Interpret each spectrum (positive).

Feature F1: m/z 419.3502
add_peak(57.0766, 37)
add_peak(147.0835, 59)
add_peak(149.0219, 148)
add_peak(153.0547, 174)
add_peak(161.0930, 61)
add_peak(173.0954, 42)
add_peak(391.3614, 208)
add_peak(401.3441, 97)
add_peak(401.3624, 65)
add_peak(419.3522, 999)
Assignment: Tentative composition C27H47O3+. A better scan would help confirm this. RT = 5.7 min

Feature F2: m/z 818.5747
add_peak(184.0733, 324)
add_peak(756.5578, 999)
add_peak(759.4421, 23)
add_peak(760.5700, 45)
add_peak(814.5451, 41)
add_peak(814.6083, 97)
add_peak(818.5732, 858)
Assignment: Tentative composition C47H81NO8P+. A better scan would help confirm this. RT = 5.8 min

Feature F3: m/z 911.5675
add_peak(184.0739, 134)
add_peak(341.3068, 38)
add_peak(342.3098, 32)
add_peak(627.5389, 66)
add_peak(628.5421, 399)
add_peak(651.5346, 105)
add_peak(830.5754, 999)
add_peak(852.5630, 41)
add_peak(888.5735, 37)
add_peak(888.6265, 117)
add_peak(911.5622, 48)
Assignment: Tentative composition C49H84O13P+. A better scan would help confirm this. RT = 5.8 min

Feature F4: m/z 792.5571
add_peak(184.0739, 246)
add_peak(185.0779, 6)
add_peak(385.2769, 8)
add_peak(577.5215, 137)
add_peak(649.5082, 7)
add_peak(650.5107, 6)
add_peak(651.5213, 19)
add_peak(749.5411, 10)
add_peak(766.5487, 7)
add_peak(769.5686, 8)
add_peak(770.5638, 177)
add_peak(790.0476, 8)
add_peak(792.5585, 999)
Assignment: Tentative composition C45H79NO8P+. Class: Glycerophospholipids. RT = 5.8 min.
Peaks: m/z 577.5215 C37H69O4+; m/z 792.5585 C45H79NO8P+ (precursor)

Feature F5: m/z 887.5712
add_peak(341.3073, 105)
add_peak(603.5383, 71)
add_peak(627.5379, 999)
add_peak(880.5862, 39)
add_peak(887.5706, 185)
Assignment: Likely formula C47H83O13P ([M+H]+, ion C47H84O13P+). Class: Glycerophospholipids. RT = 5.8 min.
Peaks: m/z 341.3073 C21H41O3+; m/z 603.5383 C39H71O4+; m/z 627.5379 C41H71O4+; m/z 887.5706 C47H84O13P+ (precursor)

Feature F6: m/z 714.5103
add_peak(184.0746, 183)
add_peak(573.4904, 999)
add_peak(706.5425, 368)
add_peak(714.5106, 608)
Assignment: Tentative composition C39H73NO8P+. Class: Glycerophospholipids. RT = 5.9 min.
Peaks: m/z 573.4904 C37H65O4+ loss of C2H8NO4P; m/z 714.5106 C39H73NO8P+ (precursor)

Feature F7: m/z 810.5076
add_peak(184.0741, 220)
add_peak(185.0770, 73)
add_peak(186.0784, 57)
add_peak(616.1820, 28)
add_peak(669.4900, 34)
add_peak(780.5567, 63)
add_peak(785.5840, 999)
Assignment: Tentative composition C45H74NNaO8P+. Another ion of the same compound would help confirm this. Much of the strong signal is not assigned to this ion. RT = 6.0 min

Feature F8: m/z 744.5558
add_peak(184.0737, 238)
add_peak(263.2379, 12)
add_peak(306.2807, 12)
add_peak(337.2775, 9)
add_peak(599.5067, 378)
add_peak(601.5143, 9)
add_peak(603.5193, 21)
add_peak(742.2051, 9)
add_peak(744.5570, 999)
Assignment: Tentative composition C41H79NO8P+. Class: Glycerophospholipids. RT = 6.0 min.
Peaks: m/z 599.5067 C39H67O4+ loss of C2H12NO4P; m/z 744.5570 C41H79NO8P+ (precursor)

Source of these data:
Source: Rattus norvegicus
Preparation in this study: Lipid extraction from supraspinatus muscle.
Setting: right shoulder
Material: supraspinatus muscle
Time: 30 days after surgery
Health: rotator cuff tear
Study: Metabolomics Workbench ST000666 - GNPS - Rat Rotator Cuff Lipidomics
Keywords: Metabolomics Workbench, ST000666, MS analysis
Accession: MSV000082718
